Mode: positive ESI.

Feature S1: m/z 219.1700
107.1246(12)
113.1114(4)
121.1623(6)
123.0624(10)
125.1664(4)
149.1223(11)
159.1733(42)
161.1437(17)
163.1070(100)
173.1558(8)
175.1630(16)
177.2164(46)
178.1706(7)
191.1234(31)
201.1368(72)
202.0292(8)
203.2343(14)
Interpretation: Precursor loses C4H8 to 163.1070. Small ions: 163.1070 C6H15N2O3+. No formula scored well. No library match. Retention 12.4 min.

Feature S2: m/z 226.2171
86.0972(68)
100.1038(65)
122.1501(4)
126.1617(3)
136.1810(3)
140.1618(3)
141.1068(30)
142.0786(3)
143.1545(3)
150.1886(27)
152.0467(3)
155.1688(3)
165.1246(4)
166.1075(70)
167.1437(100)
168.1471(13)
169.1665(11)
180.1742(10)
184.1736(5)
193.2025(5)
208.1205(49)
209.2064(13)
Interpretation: Tentative composition C14H28NO+. Retention 17.0 min.

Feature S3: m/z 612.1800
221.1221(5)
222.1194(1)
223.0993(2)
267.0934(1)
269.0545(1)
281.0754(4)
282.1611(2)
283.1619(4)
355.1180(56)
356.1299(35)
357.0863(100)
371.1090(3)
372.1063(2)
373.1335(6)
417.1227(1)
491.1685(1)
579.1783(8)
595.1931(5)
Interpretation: Likely siloxane background ion. A better scan would help confirm this. (p = 0.87). Retention 20.2 min.

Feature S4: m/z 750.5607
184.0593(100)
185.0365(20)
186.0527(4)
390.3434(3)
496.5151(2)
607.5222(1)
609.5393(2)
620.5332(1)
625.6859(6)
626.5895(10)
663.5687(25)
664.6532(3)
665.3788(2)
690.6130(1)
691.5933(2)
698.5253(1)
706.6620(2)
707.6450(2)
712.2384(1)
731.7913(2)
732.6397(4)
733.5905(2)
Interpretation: Ranked ion formulas (unconfirmed): C40H81NO9P+ 0.16. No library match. Retention 20.9 min.

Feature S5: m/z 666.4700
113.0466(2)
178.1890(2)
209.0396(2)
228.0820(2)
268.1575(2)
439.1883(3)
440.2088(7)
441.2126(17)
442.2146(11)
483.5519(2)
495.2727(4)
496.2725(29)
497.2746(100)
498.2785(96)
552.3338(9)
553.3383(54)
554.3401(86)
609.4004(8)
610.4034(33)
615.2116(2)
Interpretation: Ranked ion formulas (unconfirmed): C36H64N3O8+ 0.10. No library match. Retention 21.0 min.

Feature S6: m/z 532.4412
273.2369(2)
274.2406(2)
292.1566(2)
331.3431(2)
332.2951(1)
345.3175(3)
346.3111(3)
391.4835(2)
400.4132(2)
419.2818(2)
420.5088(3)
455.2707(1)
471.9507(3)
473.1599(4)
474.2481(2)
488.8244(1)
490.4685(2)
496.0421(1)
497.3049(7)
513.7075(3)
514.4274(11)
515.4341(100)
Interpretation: Ranked ion formulas (unconfirmed): C30H62NO4S+ 0.25. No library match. Retention 21.1 min.

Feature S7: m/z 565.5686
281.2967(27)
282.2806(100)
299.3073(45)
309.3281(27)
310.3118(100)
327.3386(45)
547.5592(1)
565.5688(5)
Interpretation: [M+H]+ of C36H72N2O2; probably N-[2-(hexadecanoylamino)ethyl]octadecanamide, CCCCCCCCCCCCCCCCCC(=O)NCCNC(=O)CCCCCCCCCCCCCCC or a near isomer. Likely class: Fatty Acyls. (p = 0.73). Retention 22.7 min.
Peak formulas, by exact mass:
- 281.2967 = C18H37N2+
- 282.2806 = C18H36NO+
- 299.3073 = C18H39N2O+
- 309.3281 = C20H41N2+
- 310.3118 = C20H40NO+
- 327.3386 = C20H43N2O+
- 565.5688 = C36H73N2O2+ precursor
Chance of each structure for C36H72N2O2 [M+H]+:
- N-[2-(hexadecanoylamino)ethyl]octadecanamide, CCCCCCCCCCCCCCCCCC(=O)NCCNC(=O)CCCCCCCCCCCCCCC, p=0.73
- something else, p=0.27

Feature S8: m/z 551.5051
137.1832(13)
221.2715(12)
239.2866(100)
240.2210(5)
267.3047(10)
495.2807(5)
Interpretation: The ion is C35H67O4+. A better scan would help confirm this. Retention 23.0 min.

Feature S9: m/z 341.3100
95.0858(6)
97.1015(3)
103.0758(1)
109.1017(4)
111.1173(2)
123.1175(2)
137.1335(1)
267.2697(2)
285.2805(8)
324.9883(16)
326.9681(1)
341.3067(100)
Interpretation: Small ions: 137.1335 C10H17+, 123.1175 C9H15+, 111.1173 C8H15+, 109.1017 C8H13+, 97.1015 C7H13+, 95.0858 C7H11+. No formula scored well. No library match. Retention 24.1 min.

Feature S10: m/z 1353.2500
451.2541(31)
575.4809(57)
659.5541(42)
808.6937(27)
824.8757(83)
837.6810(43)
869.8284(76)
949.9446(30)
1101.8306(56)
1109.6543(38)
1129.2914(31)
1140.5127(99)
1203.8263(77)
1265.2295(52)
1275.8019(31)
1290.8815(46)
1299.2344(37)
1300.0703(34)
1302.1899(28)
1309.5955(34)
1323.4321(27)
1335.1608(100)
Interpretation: Tentative composition C82H166N3O10+. Another ion of the same compound would help confirm this. Retention 24.4 min.

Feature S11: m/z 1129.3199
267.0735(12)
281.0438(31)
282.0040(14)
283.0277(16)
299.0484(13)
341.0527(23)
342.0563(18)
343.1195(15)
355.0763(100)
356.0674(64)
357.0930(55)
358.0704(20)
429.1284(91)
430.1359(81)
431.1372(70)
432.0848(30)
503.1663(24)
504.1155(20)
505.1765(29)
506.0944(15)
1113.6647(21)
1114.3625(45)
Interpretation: Likely siloxane background ion. A better scan would help confirm this. (p = 0.93). Retention 25.4 min.

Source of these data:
Instrument: LTQ Velos ETD
Method: LC-MS/MS lipidomics, positive mode
Run type: pooled QC
Dataset: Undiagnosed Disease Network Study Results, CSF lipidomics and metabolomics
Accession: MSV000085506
